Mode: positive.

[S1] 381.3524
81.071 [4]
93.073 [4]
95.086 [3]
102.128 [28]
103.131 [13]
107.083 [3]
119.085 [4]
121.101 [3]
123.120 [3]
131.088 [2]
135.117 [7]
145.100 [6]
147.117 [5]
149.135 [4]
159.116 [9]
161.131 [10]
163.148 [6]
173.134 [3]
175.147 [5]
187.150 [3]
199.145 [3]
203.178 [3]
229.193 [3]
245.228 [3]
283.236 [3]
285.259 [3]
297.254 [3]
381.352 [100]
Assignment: Best ion formula, uncertain: C28H45+. RT = 625 s

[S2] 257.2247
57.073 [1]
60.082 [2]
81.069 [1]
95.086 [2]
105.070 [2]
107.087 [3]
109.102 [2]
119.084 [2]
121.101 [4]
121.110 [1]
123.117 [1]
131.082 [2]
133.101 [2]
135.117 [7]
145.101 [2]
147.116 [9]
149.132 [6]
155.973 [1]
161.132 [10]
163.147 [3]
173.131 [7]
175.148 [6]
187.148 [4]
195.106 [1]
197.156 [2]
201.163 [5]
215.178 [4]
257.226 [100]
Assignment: [M+H-2H2O]+ of C19H32O2; best candidate, uncertain: Androstane-3,17-diol, CC12CCC3C(CCC4CC(O)CCC43C)C1CCC2O. Confidence 0.64. RT = 633 s.
Fragment ions: 81.069 C6H9+ | 95.086 C7H11+ | 105.070 C8H9+ | 109.102 C8H13+ | 121.101 C9H13+ | 123.117 C9H15+ | 133.101 C10H13+ | 135.117 C10H15+ | 145.101 C11H13+ | 147.116 C11H15+ | 149.132 C11H17+ | 161.132 C12H17+ (C7H12 lost) | 163.147 C12H19+ (C7H10 lost) | 173.131 C13H17+ (C6H12 lost) | 175.148 C13H19+ (C6H10 lost) | 187.148 C14H19+ (C5H10 lost) | 201.163 C15H21+ (C4H8 lost) | 215.178 C16H23+ (C3H6 lost) | 257.226 precursor
Chance of each structure for C19H32O2 [M+H-2H2O]+: Androstane-3,17-diol, CC12CCC3C(CCC4CC(O)CCC43C)C1CCC2O, p=0.64 | none of these, p=0.36

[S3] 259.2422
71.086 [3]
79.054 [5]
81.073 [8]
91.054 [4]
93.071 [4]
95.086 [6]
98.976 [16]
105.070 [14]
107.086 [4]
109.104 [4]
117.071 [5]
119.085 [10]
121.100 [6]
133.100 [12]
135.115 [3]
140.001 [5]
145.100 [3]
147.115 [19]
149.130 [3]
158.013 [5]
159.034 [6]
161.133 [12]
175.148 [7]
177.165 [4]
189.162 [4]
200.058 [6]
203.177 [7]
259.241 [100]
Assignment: Best ion formula, uncertain: C19H31+. Confidence 0.73. RT = 634 s.
Fragment ions: 71.086 C5H11+ | 79.054 C6H7+ | 91.054 C7H7+ | 95.086 C7H11+ | 105.070 C8H9+ | 107.086 C8H11+ | 117.071 C9H9+ | 119.085 C9H11+ | 121.100 C9H13+ | 133.100 C10H13+ | 135.115 C10H15+ | 145.100 C11H13+ | 147.115 C11H15+ | 161.133 C12H17+ (C7H14 lost) | 175.148 C13H19+ (C6H12 lost) | 177.165 C13H21+ (C6H10 lost) | 189.162 C14H21+ (C5H10 lost) | 259.241 precursor

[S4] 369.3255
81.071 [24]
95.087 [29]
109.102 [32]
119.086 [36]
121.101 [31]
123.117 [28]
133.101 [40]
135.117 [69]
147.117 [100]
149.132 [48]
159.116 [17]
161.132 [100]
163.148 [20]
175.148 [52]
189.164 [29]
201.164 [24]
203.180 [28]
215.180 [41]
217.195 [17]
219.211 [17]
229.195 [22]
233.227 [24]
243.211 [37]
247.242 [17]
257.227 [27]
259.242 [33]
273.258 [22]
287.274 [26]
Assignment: Small ions: 163.148 C12H19+, 161.132 C12H17+, 159.116 C12H15+, 149.132 C11H17+, 147.117 C11H15+, 135.117 C10H15+, 133.101 C10H13+, 123.117 C9H15+, 121.101 C9H13+, 119.086 C9H11+, 109.102 C8H13+, 95.087 C7H11+. Ranked ion formulas (unconfirmed): C25H41N2+ (96% of fragment height). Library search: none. RT = 638 s

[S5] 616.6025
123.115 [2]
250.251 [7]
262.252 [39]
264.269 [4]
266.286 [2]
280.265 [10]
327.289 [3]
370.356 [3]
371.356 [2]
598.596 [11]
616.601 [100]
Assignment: Tentatively the lipid Cer 41:2;O2 (C41H79NO3, [M+H-H2O]+). Confidence 0.55. RT = 639 s.
Fragment ions: 123.115 C9H15+ | 250.251 C17H32N+ | 262.252 C18H32N+ | 264.269 C18H34N+ | 266.286 C18H36N+ | 280.265 C18H34NO+ | 598.596 C41H76NO+ (H2O lost) | 616.601 precursor

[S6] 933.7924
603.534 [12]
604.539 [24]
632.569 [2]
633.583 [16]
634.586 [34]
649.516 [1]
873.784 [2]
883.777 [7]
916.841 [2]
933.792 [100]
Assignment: Best ion formula, uncertain: C61H105O6+. RT = 650 s.
Fragment ions: 603.534 C39H71O4+ | 633.583 C41H77O4+ | 649.516 C43H69O4+ | 883.777 C57H103O6+ (C4H2 lost) | 933.792 precursor

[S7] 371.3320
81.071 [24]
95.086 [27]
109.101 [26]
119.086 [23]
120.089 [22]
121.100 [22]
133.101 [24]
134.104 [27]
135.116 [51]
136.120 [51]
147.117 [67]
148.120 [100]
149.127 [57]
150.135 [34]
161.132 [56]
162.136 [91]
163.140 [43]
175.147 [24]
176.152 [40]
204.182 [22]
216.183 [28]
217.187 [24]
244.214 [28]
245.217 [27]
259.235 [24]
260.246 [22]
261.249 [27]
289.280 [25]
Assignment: Small ions: 149.127 C6H17N2O2+, 147.117 C11H15+, 133.101 C10H13+, 119.086 C9H11+, 109.101 C8H13+, 95.086 C7H11+, 81.071 C6H9+. No formula scored well. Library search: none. RT = 657 s

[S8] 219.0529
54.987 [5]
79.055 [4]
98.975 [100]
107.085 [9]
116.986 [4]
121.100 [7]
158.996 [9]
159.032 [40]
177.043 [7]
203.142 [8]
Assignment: Likely metal adduct ion. Confidence 0.60. RT = 676 s

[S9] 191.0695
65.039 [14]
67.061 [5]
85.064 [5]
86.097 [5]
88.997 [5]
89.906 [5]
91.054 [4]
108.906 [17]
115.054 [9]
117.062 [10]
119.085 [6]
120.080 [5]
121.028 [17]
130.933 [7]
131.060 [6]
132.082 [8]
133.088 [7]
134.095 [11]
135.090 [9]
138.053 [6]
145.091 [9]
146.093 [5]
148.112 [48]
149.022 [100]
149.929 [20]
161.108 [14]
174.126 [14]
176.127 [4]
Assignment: Mass differences fit C3H6 to 149.022. Small ions: 65.039 C5H5+. No formula scored well. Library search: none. RT = 697 s

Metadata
This injection: run type: pooled QC
Title: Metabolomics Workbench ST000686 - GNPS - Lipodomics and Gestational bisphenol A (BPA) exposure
